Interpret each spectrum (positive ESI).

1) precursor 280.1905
strong (>30%): 280.190 [precursor] 224.128 [C12H18NO3+]
medium (5-30%): 225.130 195.087
ID: Ion C16H26NO3+, likely [M+H]+ of C16H25NO3; structure open. A better scan would help confirm this. Elutes at 6.5 min.

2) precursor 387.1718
strong (>30%): 387.170 [precursor] 369.161 [C21H22FN2O3+]
medium (5-30%): 385.374 385.288 378.863 371.151 [C21H22FNO4+•] 370.169 [C21H23FN2O3+•] 352.155 [C21H22NO4+] 351.156 333.146 327.079 326.014 325.298 321.217 307.323 292.838 285.152 [C18H20FNO+•] 279.185 [C19H23N2+] 272.185
ID: Tentative composition C21H24FN2O4+. Elutes at 6.5 min.

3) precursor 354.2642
strong (>30%): 200.128 [C10H18NO3+] 182.118 [C10H16NO2+]
medium (5-30%): 312.252 [C18H34NO3+] 309.281 295.255 294.241 [C18H32NO2+] 281.123 224.126 222.148 [C13H20NO2+] 201.134 197.137 196.130 183.124 183.095
weak (<5%): 352.188 277.087 274.098 242.148
ID: Tentative composition C20H36NO4+. A better scan would help confirm this. Elutes at 6.6 min.

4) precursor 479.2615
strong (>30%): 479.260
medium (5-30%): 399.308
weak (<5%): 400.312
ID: The ion is C24H40NaO8+. This ion alone may not settle the call. Elutes at 6.8 min.

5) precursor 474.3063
strong (>30%): 211.133 [C12H19O3+]
medium (5-30%): 457.293 399.305 377.324 339.178 321.166 311.225 247.156 230.148 229.139 221.088 212.135 195.120 193.124
weak (<5%): 425.357 303.152 285.138 265.183 217.158 [C15H21O+] 209.131 206.150 187.151 181.119
ID: The ion is C24H44NO8+. A better scan would help confirm this. Elutes at 6.8 min.

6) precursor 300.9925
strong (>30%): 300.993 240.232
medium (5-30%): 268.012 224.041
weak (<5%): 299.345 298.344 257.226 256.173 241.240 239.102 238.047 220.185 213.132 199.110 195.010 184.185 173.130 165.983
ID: The ion is C14H9N2S3+. A better scan would help confirm this. Elutes at 6.9 min.

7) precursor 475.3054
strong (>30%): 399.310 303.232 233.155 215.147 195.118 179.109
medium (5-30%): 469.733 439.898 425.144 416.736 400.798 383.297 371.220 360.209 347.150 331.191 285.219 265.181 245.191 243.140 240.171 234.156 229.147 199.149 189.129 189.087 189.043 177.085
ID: Tentative composition C28H43O6+. This ion alone may not settle the call. Elutes at 6.9 min.

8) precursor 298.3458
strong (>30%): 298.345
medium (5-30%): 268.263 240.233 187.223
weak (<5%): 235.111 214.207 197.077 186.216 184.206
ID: Tentative composition C20H44N+. Elutes at 6.9 min.

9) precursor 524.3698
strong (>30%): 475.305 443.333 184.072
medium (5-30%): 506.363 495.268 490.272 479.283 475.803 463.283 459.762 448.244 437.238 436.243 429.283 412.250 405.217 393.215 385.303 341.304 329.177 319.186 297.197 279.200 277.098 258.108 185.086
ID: The ion is C26H55NO7P+. Elutes at 7.2 min.

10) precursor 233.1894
strong (>30%): 233.191 [precursor] 217.159 [C15H21O+]
medium (5-30%): 218.162 216.150 202.136 201.127 185.126
weak (<5%): 203.142
ID: Ion C16H25O+, likely [M+H]+ of C16H24O; structure open. Elutes at 7.2 min.
Possible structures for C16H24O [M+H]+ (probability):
1-(3,5-ditert-butylphenyl)ethanone, CC(=O)c1cc(C(C)(C)C)cc(C(C)(C)C)c1, p=0.10
other, p=0.90

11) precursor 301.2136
strong (>30%): 240.230 213.162 199.150 185.130 173.129
medium (5-30%): 272.207 269.266 268.272 256.219 255.212 241.231 241.193 241.151 238.166 223.141 215.141 [C13H20NaO+] 203.177 198.131 197.124 195.113 187.142 173.187 159.073
weak (<5%): 223.168 [C14H23O2+] 174.176
ID: Tentative composition C18H30NaO2+. Elutes at 7.2 min.

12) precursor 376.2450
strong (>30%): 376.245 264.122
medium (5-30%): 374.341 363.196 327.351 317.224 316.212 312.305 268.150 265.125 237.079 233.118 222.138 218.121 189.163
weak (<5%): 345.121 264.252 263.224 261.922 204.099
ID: Tentative composition C20H35NNaO4+. A better scan would help confirm this. Elutes at 7.5 min.

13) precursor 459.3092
strong (>30%): 315.232 [C21H31O2+] 191.104
medium (5-30%): 317.242 316.238 [C21H32O2+•] 246.155 245.150 233.156 231.140 227.145 219.211 [C16H27+] 213.129 199.146 199.113 [C14H15O+] 187.114 185.136 185.095 [C13H13O+] 177.091 [C11H13O2+] 173.092
weak (<5%): 232.151 217.162 209.131 [C16H17+] 195.122 [C8H19O5+] 190.093
ID: The ion is C28H43O5+. A better scan would help confirm this. Elutes at 8.0 min.
Possible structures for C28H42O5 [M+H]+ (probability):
Chaxine B, CC(C)C(C)C=CC(C)C1CCC2C(=CC(=O)OC3(C)CCC(O)CC3=O)C(=O)CCC21C, p=0.12
CC(C)C(C)C=CC(C)C1CCC2C(=CC(=O)OC3CCC(C)(O)C(=O)C3)C(=O)CCC21C, p=0.03
other, p=0.85

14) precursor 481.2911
strong (>30%): 481.291 [precursor] 355.223 [C21H32NaO3+]
medium (5-30%): 356.227
ID: Ion C28H42NaO5+, likely [M+Na]+ of C28H42O5; structure open. Likely class: Prenol lipids. Elutes at 8.0 min.
Possible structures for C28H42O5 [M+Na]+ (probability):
Chaxine B, CC(C)C(C)C=CC(C)C1CCC2C(=CC(=O)OC3(C)CCC(O)CC3=O)C(=O)CCC21C, p=0.30
CC(C)C(C)C=CC(C)C1CCC2C(=CC(=O)OC3CCC(C)(O)C(=O)C3)C(=O)CCC21C, p=0.05
other, p=0.65

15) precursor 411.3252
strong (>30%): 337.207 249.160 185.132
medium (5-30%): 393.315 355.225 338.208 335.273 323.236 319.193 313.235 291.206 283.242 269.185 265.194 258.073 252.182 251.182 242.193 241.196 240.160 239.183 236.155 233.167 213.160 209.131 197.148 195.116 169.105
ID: Tentative composition C28H43O2+. Much of the strong signal is not assigned to this ion. Elutes at 8.1 min.

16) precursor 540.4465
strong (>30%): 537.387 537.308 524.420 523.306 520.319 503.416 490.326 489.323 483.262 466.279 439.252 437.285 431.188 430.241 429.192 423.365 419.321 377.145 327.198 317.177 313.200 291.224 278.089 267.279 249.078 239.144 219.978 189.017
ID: Tentative composition C28H62NO8+. A better scan would help confirm this. Elutes at 8.1 min.

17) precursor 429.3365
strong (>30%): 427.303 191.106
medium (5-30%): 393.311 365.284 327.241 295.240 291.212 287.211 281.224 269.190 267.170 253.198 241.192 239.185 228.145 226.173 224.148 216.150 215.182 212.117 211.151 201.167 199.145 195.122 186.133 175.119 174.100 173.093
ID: Tentative composition C28H45O3+. Elutes at 8.1 min.

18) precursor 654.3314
strong (>30%): 637.305 [C33H51O8P2+] 581.242 [C29H43O8P2+]
medium (5-30%): 638.308 582.246 526.188 525.178 [C25H35O8P2+] 393.085 [C15H23O8P2+] 337.025 [C18H10O5P+]
ID: Tentative composition C33H54NO8P2+. This spectrum alone may not be enough to confirm it. Elutes at 8.3 min.
Possible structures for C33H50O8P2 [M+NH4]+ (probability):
CC(C)(C)c1ccc(OP2(=O)OCC3(CO2)COP(=O)(Oc2ccc(C(C)(C)C)cc2C(C)(C)C)OC3)c(C(C)(C)C)c1, p=0.34
other, p=0.66

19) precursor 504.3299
strong (>30%): 504.327 [precursor] 444.310 392.208
medium (5-30%): 502.330 448.279 445.318 [C27H43NO4+•] 442.290 388.245 [C21H35NNaO4+] 332.188 331.183 318.124 254.199 254.138 [C13H20NO4+] 252.123 [C13H18NO4+] 251.180 [C19H23+] 236.131 234.109 [C11H17NNaO3+] 208.133 [C12H18NO2+] 201.034 194.119 191.142
weak (<5%): 433.127 393.210 390.201 288.199 229.083 [C12H14NaO3+] 212.151 206.113
ID: Ion C27H47NNaO6+, likely [M+Na]+ of C27H47NO6; structure open. A better scan would help confirm this. Elutes at 8.4 min.

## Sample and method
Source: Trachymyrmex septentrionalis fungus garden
Instrument: maXis
Extract: dichloromethane/methanol
Method: C18 reversed phase, ESI, maXis Q-TOF
Material: fungus garden
Dataset: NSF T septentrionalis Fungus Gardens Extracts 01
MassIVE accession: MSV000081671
